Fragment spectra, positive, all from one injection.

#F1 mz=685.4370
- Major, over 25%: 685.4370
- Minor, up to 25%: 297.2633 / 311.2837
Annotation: Best ion formula, uncertain: C37H67O7P2+. This scan alone may not settle the call. Eluted at 7.3 min.

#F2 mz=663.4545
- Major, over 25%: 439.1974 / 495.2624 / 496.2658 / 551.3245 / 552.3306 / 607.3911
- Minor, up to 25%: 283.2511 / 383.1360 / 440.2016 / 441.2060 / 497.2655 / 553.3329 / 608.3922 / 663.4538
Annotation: Ion formula C42H64O4P+; adduct and structure open. This scan alone may not settle the call. Eluted at 7.3 min.

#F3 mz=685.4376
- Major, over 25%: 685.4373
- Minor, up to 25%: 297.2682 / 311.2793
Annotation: Best ion formula, uncertain: C37H67O7P2+. This scan alone may not settle the call. Eluted at 7.3 min.

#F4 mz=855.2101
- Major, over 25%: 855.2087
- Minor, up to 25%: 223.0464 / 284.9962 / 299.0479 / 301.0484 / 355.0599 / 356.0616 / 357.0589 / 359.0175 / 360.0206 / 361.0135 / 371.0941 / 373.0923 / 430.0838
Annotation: Best ion formula, uncertain: C42H40NaO18+. This scan alone may not settle the call. Eluted at 7.6 min.
Fragment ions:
- 357.0589 C16H14NaO8+
- 371.0941 C14H20NaO10+
- 373.0923 C19H17O8+
- 855.2087 C42H40NaO18+ (precursor)

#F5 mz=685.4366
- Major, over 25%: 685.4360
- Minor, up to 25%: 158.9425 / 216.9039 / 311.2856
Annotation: Ion formula C42H63NaO4P+; adduct and structure open. This ion alone may not settle the call. Eluted at 8.3 min.

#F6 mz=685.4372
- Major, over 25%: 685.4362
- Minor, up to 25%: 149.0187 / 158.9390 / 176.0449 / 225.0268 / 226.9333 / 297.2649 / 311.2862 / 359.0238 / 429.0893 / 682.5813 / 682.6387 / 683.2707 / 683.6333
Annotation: Ion formula C42H63NaO4P+; adduct and structure open. This ion alone may not settle the call. Eluted at 8.9 min.

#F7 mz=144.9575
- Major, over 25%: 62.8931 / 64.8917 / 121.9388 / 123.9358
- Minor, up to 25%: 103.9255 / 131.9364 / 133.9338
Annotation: Reads as inorganic or metal-containing ion. Eluted at 9.2 min.

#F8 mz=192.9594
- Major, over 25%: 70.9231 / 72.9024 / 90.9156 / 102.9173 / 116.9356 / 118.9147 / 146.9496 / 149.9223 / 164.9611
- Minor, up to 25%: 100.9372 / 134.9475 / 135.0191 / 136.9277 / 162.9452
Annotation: Reads as inorganic or metal-containing ion. Eluted at 9.5 min.

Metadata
Source given for the study: Skin microbe isolates
Mass spectrometer: impact HD
Setting: human skin isolate
Extract: SPE HLB, 100% MeOH elution
Material: culture extract of skin isolate
Medium: TSB
Dataset: Human Skin Microbiome Isolates
MassIVE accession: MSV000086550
